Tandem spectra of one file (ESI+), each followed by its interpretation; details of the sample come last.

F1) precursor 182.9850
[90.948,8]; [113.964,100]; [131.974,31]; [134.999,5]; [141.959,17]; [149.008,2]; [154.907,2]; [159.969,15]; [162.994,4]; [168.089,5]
Likely inorganic or metal-containing ion. RT = 0.5 min

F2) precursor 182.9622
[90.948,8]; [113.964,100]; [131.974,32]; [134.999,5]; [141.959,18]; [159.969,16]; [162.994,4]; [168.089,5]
Likely inorganic or metal-containing ion. RT = 0.5 min

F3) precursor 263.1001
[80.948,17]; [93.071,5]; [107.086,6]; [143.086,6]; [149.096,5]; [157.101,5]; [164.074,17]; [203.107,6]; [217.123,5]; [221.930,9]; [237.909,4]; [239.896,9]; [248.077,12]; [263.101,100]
Composition C11H16N2NaO4+; not identified further. Another ion of the same compound would help confirm this. RT = 0.5 min

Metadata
Source given for the study: environmental samples
Acquired on: Q Exactive
Material: seawater dissolved organic matter
Method: IODA acquisition, positive mode
Data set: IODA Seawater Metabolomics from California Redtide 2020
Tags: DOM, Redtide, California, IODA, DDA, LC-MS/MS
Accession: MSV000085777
